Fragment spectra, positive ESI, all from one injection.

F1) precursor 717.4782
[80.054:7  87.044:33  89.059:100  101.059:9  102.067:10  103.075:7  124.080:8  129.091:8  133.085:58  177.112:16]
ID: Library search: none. Ranked ion formulas (unconfirmed): C37H70N2O9P+ (82% of fragment height). By mass alone: 133.085 C6H13O3+, 129.091 C7H13O2+, 103.075 C5H11O2+, 101.059 C5H9O2+, 89.059 C4H9O2+, 87.044 C4H7O2+. tR 31.4 min.

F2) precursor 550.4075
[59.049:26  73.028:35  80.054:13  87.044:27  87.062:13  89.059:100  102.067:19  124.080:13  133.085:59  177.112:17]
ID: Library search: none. No confident formula. By mass alone: 133.085 C6H13O3+, 89.059 C4H9O2+, 87.044 C4H7O2+, 73.028 C3H5O2+, 59.049 C3H7O+. tR 31.3 min.

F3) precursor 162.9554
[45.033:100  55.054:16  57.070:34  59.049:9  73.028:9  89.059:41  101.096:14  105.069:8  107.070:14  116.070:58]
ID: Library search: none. No confident formula. tR 31.4 min.

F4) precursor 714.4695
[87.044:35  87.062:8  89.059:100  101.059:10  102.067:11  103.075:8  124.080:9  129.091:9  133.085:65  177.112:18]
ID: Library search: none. No confident formula. By mass alone: 133.085 C6H13O3+, 129.091 C7H13O2+, 103.075 C5H11O2+, 101.059 C5H9O2+, 89.059 C4H9O2+, 87.044 C4H7O2+. tR 31.2 min.

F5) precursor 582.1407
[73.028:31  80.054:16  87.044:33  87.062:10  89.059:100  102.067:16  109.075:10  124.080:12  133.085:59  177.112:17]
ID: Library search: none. Ranked ion formulas (unconfirmed): C29H28NO10S+ (82% of fragment height); C23H29NNaO15+ (79% of fragment height). The first would be C29H27NO10S as [M+H]+. Under C29H28NO10S+: peaks explained: 177.112 C8H17O4+, 133.085 C6H13O3+, 89.059 C4H9O2+, 87.044 C4H7O2+, 73.028 C3H5O2+. tR 31.3 min.

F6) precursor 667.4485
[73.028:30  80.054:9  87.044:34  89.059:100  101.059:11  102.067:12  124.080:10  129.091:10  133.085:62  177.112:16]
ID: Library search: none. No confident formula. By mass alone: 133.085 C6H13O3+, 129.091 C7H13O2+, 101.059 C5H9O2+, 89.059 C4H9O2+, 87.044 C4H7O2+, 73.028 C3H5O2+. tR 31.2 min.

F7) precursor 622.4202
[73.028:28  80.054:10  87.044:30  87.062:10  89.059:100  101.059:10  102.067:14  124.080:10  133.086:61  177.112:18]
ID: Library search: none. No confident formula. By mass alone: 133.086 C6H13O3+, 101.059 C5H9O2+, 89.059 C4H9O2+, 87.044 C4H7O2+, 73.028 C3H5O2+. tR 31.2 min.

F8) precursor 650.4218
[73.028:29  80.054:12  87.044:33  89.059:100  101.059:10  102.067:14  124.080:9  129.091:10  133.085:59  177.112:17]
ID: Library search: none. Ranked ion formulas (unconfirmed): C36H60NO9+ (77% of fragment height). By mass alone: 133.085 C6H13O3+, 129.091 C7H13O2+, 101.059 C5H9O2+, 89.059 C4H9O2+, 87.044 C4H7O2+, 73.028 C3H5O2+. tR 31.2 min.

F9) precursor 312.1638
[59.049:8 [C3H7O+]  73.028:100 [C3H5O2+]  89.059:43 [C4H9O2+]  91.054:12 [C7H7+]  98.984:6  133.085:42 [C6H13O3+]  177.112:8 [C8H17O4+]  239.148:38 [C10H23O6+ loss of C2H3NO2]  248.900:22  266.910:7]
ID: Likely formula C12H22O8 ([M+NH4]+, ion C12H26NO8+). Estimated probability 0.78. tR 31.3 min.
Possible structures for C12H22O8 [M+NH4]+ (probability): O=COCCOCCOCCOCCOCCOC=O (in silico) 0.14; O=C(O)CCOCCOCCOCCOCCC(=O)O 0.07; none of these 0.79

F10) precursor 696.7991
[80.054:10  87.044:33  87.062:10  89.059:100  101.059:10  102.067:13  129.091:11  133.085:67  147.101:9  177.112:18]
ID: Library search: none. No confident formula. By mass alone: 147.101 C7H15O3+, 133.085 C6H13O3+, 129.091 C7H13O2+, 101.059 C5H9O2+, 89.059 C4H9O2+, 87.044 C4H7O2+. tR 31.3 min.

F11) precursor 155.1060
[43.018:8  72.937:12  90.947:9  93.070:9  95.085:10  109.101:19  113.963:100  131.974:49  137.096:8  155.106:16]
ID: Likely formula C9H14O2 ([M+H]+, ion C9H15O2+). Some main peaks are unassigned, so the spectrum may be mixed. tR 31.3 min.

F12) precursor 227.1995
[57.070:13 [C4H9+]  69.070:10 [C5H9+]  71.085:7 [C5H11+]  81.070:7 [C6H9+]  83.085:12 [C6H11+]  95.085:20 [C7H11+]  100.112:11  109.101:16 [C8H13+]  175.147:13 [C13H19+ loss of CH8O2]  227.200:100 [precursor]]
ID: Likely formula C14H26O2 ([M+H]+, ion C14H27O2+). Estimated probability 0.89. tR 31.4 min.

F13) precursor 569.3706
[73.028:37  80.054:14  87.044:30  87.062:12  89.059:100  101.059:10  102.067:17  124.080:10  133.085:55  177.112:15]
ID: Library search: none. No confident formula. By mass alone: 133.085 C6H13O3+, 101.059 C5H9O2+, 89.059 C4H9O2+, 87.044 C4H7O2+, 73.028 C3H5O2+. tR 31.3 min.

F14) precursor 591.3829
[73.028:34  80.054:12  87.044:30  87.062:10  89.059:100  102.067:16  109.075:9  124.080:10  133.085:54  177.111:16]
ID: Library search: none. No confident formula. By mass alone: 133.085 C6H13O3+, 89.059 C4H9O2+, 87.044 C4H7O2+, 73.028 C3H5O2+. tR 31.4 min.

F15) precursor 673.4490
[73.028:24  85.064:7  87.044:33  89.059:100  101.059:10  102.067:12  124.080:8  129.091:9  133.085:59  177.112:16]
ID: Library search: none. Ranked ion formulas (unconfirmed): C36H65O11+ (79% of fragment height). The first would be C36H64O11 as [M+H]+. Under C36H65O11+: main product ions: 177.112 C8H17O4+, 133.085 C6H13O3+, 129.091 C7H13O2+, 101.059 C5H9O2+, 89.059 C4H9O2+, 87.044 C4H7O2+, 85.064 C5H9O+, 73.028 C3H5O2+. tR 31.3 min.

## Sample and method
Organism: Archangium primigenium
Acquired on: Orbitrap Fusion
Run details: method: Orbitrap Fusion
Project: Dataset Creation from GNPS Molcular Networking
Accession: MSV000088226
